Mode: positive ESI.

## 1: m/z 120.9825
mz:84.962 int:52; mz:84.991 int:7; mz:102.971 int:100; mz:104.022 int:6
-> Likely inorganic or metal-containing ion. This scan alone may not settle the call. Observed at 269 s.

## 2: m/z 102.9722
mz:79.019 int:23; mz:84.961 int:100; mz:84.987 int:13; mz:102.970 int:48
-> Likely inorganic or metal-containing ion. This scan alone may not settle the call. Observed at 272 s.

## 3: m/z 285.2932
mz:240.231 int:57 (C15H30NO+ (loss of C2H7N)); mz:241.234 int:9; mz:285.289 int:100 (C17H37N2O+ precursor)
-> Tentative composition C17H37N2O+. This scan alone may not settle the call. Observed at 283 s.
Chance of each structure for C17H36N2O [M+H]+: 17% N-[2-(dimethylamino)ethyl]tridecanamide, CCCCCCCCCCCCC(=O)NCCN(C)C; 7% N-[3-(Dimethylamino)propyl]dodecanamide, CCCCCCCCCCCC(=O)NCCCN(C)C; 3% N-[3-(ethylamino)propyl]dodecanamide, CCCCCCCCCCCC(=O)NCCCNCC; 73% none of these

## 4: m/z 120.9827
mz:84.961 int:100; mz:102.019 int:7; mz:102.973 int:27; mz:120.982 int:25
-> Likely inorganic or metal-containing ion. This scan alone may not settle the call. Observed at 283 s.

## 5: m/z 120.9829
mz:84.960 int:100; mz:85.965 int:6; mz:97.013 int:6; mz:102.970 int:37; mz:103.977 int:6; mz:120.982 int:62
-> Likely inorganic or metal-containing ion. This scan alone may not settle the call. Observed at 285 s.

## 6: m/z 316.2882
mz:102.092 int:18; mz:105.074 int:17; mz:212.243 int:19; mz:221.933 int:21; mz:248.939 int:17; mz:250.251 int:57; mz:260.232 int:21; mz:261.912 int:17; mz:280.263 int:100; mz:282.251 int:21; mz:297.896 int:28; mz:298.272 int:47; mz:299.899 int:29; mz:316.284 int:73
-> Tentative composition C18H38NO3+. This scan alone may not settle the call. Much of the strong signal is not assigned to this ion. Observed at 286 s.

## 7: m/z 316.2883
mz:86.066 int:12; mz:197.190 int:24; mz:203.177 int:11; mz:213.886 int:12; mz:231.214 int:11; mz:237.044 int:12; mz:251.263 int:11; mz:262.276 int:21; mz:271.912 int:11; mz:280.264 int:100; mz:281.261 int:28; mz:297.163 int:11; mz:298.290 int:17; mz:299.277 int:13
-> Tentative composition C18H38NO3+. This scan alone may not settle the call. Observed at 287 s.

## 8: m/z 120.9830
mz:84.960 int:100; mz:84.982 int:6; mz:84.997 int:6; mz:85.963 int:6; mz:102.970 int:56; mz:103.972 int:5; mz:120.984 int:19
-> Likely inorganic or metal-containing ion. This scan alone may not settle the call. Observed at 287 s.

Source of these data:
Species: Homo sapiens
Instrument: maXis
Clinical group: healthy
Material: facial skin swab
Method: C18 reverse phase, ESI positive, maXis
Extract: ethanol-water 1:1
Data set: Shiseido skin samples
